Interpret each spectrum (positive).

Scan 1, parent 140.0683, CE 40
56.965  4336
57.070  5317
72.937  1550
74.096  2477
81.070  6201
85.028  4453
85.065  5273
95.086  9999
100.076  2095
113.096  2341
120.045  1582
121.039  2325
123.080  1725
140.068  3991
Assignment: Ion formula C5H11NNaO2+; adduct and structure open. This ion alone may not settle the call. Much of the strong signal is not assigned to this ion. The spectrum may be mixed. RT = 7.1 min

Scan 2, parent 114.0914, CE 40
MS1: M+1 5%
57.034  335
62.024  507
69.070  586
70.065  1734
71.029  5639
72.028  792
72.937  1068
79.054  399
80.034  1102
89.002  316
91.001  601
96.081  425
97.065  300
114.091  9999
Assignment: Ion C6H12NO+, likely [M+H]+ of C6H11NO; structure open. RT = 7.1 min

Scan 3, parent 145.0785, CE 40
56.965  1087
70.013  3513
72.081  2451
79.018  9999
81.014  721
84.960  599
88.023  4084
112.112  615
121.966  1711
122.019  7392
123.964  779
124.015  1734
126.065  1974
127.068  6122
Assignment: Neutral losses: H2O to 127.068. By mass alone: 72.081 C4H10N+. The spectrum may be mixed. RT = 7.1 min

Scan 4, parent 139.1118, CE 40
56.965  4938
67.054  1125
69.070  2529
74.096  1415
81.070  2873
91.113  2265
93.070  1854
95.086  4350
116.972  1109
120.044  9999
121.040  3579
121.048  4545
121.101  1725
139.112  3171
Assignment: Ion formula probably C9H15O+. Much of the strong signal is not assigned to this ion. The spectrum may be mixed. RT = 7.1 min

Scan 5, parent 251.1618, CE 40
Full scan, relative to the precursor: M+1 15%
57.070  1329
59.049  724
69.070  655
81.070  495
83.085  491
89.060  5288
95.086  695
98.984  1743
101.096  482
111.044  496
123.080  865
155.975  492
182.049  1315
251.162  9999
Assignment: Tentative formulas, best first: C13H24NaO3+ (score 0.15, explains 82%). By mass alone: 101.096 C6H13O+, 95.086 C7H11+, 89.060 C4H9O2+, 83.085 C6H11+, 81.070 C6H9+, 69.070 C5H9+, 59.049 C3H7O+, 57.070 C4H9+. Commonly read as 89.060 (polyethylene glycol unit), though other structures fit. RT = 7.1 min

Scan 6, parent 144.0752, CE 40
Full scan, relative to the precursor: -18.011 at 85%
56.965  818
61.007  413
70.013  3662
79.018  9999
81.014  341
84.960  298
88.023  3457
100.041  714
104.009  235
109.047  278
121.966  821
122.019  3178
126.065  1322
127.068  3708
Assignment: Neutral losses: H2O to 126.065. RT = 7.1 min

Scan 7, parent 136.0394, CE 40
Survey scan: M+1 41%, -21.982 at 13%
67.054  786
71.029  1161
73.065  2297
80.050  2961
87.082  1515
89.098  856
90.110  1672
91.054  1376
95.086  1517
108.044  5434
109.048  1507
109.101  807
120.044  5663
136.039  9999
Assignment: Neutral losses: CO to 108.044. By mass alone: 108.044 C6H6NO+, 80.050 C5H6N+, 73.065 C4H9O+. RT = 7.1 min

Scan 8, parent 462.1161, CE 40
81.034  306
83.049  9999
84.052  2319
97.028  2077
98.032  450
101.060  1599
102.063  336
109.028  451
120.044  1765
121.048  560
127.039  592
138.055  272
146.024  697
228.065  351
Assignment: By mass alone: 127.039 C6H7O3+, 101.060 C5H9O2+, 97.028 C5H5O2+, 83.049 C5H7O+. RT = 7.1 min

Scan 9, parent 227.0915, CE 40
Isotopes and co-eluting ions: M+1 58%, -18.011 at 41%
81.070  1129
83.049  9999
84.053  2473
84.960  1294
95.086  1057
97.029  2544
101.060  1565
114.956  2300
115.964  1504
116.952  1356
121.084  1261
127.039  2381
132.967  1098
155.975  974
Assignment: By mass alone: 127.039 C6H7O3+, 101.060 C5H9O2+, 97.029 C5H5O2+, 95.086 C7H11+, 83.049 C5H7O+, 81.070 C6H9+. RT = 7.2 min

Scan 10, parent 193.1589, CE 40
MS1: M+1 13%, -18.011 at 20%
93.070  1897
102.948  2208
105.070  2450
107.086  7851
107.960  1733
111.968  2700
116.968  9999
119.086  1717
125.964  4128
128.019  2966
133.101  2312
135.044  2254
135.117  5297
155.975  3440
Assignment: Ion C13H21O+, likely [M+H]+ of C13H20O; structure open. Much of the strong signal is not assigned to this ion. RT = 7.1 min

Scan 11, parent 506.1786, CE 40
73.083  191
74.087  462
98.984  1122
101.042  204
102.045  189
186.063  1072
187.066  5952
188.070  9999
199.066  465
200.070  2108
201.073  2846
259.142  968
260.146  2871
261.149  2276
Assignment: Unknown. RT = 7.1 min

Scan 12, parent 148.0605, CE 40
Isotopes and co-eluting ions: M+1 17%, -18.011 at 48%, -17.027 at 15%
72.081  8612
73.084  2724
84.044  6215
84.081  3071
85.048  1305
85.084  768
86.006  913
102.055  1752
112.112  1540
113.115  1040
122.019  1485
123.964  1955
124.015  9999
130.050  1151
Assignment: Ion C5H10NO4+, likely [M+H]+ of C5H9NO4; structure open. RT = 7.0 min

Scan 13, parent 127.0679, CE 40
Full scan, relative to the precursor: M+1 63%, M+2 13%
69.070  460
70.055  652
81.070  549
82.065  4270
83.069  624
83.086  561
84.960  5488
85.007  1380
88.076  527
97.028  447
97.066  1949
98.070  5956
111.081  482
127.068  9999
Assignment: Not annotated. RT = 7.1 min

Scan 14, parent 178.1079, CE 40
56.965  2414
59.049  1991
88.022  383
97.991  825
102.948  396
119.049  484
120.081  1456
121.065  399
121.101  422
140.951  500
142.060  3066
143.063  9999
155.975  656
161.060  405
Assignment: By mass alone: 59.049 C3H7O+. RT = 7.1 min

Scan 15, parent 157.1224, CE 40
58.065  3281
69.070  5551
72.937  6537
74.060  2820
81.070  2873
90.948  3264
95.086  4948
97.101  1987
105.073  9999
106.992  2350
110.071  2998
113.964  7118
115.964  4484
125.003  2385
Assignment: By mass alone: 97.101 C7H13+, 95.086 C7H11+, 81.070 C6H9+, 69.070 C5H9+. The spectrum may be mixed. RT = 7.1 min

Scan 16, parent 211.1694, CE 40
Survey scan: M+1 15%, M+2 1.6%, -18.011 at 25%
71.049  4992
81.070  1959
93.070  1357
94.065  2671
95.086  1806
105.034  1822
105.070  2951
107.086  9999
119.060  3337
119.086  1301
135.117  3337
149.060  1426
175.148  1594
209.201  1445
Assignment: Ion C13H23O2+, likely [M+H]+ of C13H22O2; structure open. RT = 7.1 min.
Fragment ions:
- 71.049 = C4H7O+ (loss of C9H16O)
- 81.070 = C6H9+ (loss of C7H14O2)
- 93.070 = C7H9+ (loss of C6H14O2)
- 95.086 = C7H11+ (loss of C6H12O2)
- 105.070 = C8H9+ (loss of C5H14O2)
- 107.086 = C8H11+ (loss of C5H12O2)
- 135.117 = C10H15+ (loss of C3H8O2)
- 175.148 = C13H19+ (loss of 2 H2O)

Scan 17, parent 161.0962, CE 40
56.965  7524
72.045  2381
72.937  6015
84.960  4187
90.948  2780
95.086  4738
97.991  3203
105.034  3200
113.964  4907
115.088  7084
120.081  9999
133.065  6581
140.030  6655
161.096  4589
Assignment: Neutral losses: C2H4 to 133.065, C4H8 to 105.034. By mass alone: 120.081 C8H10N+, 95.086 C7H11+. Commonly read as 120.081 (phenylalanine immonium), though other structures fit. The spectrum may be mixed. RT = 7.1 min

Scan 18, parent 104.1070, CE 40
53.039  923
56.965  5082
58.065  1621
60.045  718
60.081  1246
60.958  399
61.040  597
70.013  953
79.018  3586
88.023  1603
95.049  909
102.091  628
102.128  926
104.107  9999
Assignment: Neutral losses: C2H6O to 58.065. By mass alone: 102.091 C5H12NO+, 60.081 C3H10N+, 60.045 C2H6NO+, 58.065 C3H8N+. The spectrum may be mixed. RT = 7.1 min

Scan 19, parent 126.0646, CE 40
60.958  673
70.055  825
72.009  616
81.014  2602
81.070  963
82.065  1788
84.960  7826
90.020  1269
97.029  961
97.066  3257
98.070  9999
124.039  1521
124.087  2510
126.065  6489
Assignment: Neutral losses: CO to 98.070. By mass alone: 82.065 C5H8N+. The spectrum may be mixed. RT = 7.2 min

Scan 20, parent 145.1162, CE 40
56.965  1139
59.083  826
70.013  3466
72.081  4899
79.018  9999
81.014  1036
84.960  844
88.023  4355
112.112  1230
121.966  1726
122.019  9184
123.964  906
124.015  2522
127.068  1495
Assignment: Unknown. The spectrum may be mixed. RT = 7.1 min

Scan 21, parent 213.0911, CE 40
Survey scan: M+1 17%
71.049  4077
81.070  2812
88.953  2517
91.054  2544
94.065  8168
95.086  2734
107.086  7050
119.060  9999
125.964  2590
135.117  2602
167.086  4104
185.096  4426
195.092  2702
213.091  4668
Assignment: Ion formula probably C14H13O2+. RT = 7.1 min

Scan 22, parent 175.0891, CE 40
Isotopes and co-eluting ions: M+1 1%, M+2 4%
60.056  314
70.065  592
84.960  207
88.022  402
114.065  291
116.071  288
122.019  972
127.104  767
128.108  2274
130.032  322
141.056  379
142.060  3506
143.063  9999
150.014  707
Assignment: Neutral losses: CH4O to 143.063. By mass alone: 70.065 C4H8N+. RT = 7.1 min

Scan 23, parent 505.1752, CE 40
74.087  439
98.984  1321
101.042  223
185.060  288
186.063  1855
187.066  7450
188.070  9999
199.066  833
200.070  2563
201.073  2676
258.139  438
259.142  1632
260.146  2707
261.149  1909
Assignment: Not annotated. RT = 7.1 min

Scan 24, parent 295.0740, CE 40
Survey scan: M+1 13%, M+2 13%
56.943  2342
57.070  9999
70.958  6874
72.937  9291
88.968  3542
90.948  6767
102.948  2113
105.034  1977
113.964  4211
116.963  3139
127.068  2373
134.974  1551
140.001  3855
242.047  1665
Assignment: By mass alone: 57.070 C4H9+. RT = 7.1 min

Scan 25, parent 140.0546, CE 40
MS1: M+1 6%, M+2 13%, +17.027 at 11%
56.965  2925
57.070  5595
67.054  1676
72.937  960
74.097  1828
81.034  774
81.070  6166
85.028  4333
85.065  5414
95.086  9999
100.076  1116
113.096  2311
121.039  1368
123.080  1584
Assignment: By mass alone: 81.070 C6H9+, 67.054 C5H7+. RT = 7.1 min

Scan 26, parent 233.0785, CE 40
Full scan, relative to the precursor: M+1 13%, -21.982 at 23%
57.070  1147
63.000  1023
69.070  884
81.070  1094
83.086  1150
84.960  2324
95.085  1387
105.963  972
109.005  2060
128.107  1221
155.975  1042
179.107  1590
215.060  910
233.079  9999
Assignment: Ion formula C11H14NaO4+; adduct and structure open. Likely class: Benzene and substituted derivatives. This ion alone may not settle the call. RT = 7.1 min.
Fragment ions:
- 57.070 = C4H9+ (loss of C7H5NaO4)
- 69.070 = C5H9+ (loss of C6H5NaO4)
- 81.070 = C6H9+ (loss of C5H5NaO4)
- 83.086 = C6H11+ (loss of C5H3NaO4)
- 95.085 = C7H11+ (loss of C4H3NaO4)
- 233.079 = C11H14NaO4+ (precursor)

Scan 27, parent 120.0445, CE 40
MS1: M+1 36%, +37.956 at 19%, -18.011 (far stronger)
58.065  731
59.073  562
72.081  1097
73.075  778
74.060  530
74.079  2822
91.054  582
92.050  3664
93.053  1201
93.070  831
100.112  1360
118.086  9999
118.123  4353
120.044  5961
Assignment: Neutral losses: CO to 92.050. By mass alone: 92.050 C6H6N+, 58.065 C3H8N+. RT = 7.1 min

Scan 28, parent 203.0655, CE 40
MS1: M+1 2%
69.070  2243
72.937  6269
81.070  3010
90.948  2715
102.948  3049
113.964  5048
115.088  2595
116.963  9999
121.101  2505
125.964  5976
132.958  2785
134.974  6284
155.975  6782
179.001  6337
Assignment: No annotation. RT = 7.1 min

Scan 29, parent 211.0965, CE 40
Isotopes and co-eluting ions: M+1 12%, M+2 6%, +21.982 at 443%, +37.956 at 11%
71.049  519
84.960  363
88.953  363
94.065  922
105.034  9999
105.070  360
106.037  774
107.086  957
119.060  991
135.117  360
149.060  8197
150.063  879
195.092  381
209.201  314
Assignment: [M+H]+ of C11H14O4, probably 2-(2-Hydroxyethoxy)ethyl benzoate, O=C(OCCOCCO)c1ccccc1. Likely class: Benzene and substituted derivatives. RT = 7.1 min.
Fragment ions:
- 71.049 = C4H7O+ (loss of C7H8O3)
- 105.034 = C7H5O+ benzoyl
- 107.086 = C8H11+ (loss of C3H4O4)
- 149.060 = C9H9O2+ (piece *CCOC(=O)c1ccccc1)
Ranked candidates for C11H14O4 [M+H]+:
- 73% 2-(2-Hydroxyethoxy)ethyl benzoate, O=C(OCCOCCO)c1ccccc1
- 27% other

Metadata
Source: Caenorhabditis elegans
Extract: Unfractionated
Treatment: heat shock
Method: positive mode
Data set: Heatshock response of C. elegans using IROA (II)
